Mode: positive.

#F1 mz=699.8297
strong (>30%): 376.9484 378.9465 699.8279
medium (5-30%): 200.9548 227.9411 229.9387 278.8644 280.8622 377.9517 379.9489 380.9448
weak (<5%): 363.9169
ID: Likely inorganic or metal-containing ion. Estimated probability 0.80. tR 381 s.

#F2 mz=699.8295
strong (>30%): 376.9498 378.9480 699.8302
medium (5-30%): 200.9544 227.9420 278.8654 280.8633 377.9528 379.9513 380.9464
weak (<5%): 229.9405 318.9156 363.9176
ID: Likely inorganic or metal-containing ion. Estimated probability 0.80. tR 383 s.

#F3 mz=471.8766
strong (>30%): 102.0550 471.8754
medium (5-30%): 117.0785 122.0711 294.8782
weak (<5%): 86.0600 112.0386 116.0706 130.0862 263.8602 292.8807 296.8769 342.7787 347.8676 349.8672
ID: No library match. No formula scored well. By mass alone: 122.0711 C6H8N3+, 116.0706 C5H10NO2+, 112.0386 C5H6NO2+, 102.0550 C4H8NO2+, 86.0600 C4H8NO+. tR 384 s.

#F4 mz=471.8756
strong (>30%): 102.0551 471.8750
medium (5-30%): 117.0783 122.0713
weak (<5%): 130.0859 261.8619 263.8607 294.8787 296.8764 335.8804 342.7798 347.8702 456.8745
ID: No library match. No formula scored well. By mass alone: 122.0713 C6H8N3+, 102.0551 C4H8NO2+. tR 385 s.

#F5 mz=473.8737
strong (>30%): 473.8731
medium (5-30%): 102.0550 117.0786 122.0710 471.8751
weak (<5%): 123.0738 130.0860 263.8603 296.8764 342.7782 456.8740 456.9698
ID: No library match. No formula scored well. By mass alone: 122.0710 C6H8N3+, 102.0550 C4H8NO2+. tR 388 s.

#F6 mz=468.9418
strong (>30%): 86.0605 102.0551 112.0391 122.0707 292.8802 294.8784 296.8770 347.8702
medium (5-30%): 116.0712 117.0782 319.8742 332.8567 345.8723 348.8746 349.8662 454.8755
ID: Likely inorganic or metal-containing ion. Estimated probability 0.80. tR 388 s.

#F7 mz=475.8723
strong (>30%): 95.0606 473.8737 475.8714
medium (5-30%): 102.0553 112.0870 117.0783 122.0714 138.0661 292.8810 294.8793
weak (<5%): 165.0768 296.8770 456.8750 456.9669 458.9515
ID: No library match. No formula scored well. By mass alone: 138.0661 C6H8N3O+, 122.0714 C6H8N3+, 112.0870 C5H10N3+, 102.0553 C4H8NO2+, 95.0606 C5H7N2+. tR 391 s.

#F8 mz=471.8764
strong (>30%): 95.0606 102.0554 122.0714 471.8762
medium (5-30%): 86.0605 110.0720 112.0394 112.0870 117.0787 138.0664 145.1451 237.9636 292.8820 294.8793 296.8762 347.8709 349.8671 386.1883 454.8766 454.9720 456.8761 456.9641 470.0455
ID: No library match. No formula scored well. By mass alone: 145.1451 C6H17N4+, 122.0714 C6H8N3+, 112.0870 C5H10N3+, 112.0394 C5H6NO2+, 102.0554 C4H8NO2+, 95.0606 C5H7N2+, 86.0605 C4H8NO+. tR 391 s.

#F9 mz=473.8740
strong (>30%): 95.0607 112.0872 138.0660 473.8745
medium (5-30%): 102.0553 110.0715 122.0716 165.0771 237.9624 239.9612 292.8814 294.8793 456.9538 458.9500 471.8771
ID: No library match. No formula scored well. By mass alone: 138.0660 C6H8N3O+, 102.0553 C4H8NO2+, 95.0607 C5H7N2+. tR 393 s.

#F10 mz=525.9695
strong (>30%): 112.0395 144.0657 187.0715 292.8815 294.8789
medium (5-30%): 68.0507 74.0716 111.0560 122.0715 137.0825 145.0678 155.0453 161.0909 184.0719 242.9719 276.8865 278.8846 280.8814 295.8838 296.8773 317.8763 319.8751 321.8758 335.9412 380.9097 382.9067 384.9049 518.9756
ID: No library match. No formula scored well. By mass alone: 155.0453 C6H7N2O3+, 144.0657 C6H10NO3+, 112.0395 C5H6NO2+, 111.0560 C5H7N2O+, 74.0716 C2H8N3+. tR 394 s.

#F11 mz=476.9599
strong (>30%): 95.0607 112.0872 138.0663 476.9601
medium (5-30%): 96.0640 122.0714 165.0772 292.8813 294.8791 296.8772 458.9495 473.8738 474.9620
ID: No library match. No formula scored well. By mass alone: 138.0663 C6H8N3O+, 122.0714 C6H8N3+, 95.0607 C5H7N2+. tR 395 s.

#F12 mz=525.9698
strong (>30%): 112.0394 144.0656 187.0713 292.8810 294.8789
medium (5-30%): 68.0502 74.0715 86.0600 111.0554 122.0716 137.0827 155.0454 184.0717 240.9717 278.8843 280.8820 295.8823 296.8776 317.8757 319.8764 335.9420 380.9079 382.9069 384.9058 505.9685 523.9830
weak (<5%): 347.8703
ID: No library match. No formula scored well. By mass alone: 155.0454 C6H7N2O3+, 144.0656 C6H10NO3+, 112.0394 C5H6NO2+, 111.0554 C5H7N2O+, 86.0600 C4H8NO+, 74.0715 C2H8N3+, 68.0502 C4H6N+. tR 395 s.

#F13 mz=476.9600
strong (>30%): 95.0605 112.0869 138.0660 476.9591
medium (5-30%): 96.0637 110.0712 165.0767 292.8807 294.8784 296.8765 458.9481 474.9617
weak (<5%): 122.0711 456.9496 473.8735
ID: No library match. No formula scored well. Precursor loses H2O to 458.9481. By mass alone: 138.0660 C6H8N3O+, 112.0869 C5H10N3+, 110.0712 C5H8N3+, 95.0605 C5H7N2+. tR 397 s.

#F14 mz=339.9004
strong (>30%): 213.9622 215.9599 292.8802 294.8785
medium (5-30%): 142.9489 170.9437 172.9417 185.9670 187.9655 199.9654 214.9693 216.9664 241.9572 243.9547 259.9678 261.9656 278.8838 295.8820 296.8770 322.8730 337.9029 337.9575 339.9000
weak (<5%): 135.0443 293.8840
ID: Likely inorganic or metal-containing ion. Estimated probability 0.80. tR 397 s.

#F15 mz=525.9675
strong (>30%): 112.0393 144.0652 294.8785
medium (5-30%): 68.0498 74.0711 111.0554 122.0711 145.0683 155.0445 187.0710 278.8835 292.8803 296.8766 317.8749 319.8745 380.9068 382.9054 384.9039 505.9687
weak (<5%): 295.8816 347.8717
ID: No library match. No formula scored well. By mass alone: 155.0445 C6H7N2O3+, 144.0652 C6H10NO3+, 122.0711 C6H8N3+, 112.0393 C5H6NO2+, 111.0554 C5H7N2O+, 74.0711 C2H8N3+, 68.0498 C4H6N+. tR 397 s.

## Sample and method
Species: Aplysina (sponge)
Extract: dichloromethane-methanol (1:1)
Material: frozen sponge tissue
Method: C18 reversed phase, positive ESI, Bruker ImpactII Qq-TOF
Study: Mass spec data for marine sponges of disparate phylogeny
Tags: Marine sponge, Natural products
MassIVE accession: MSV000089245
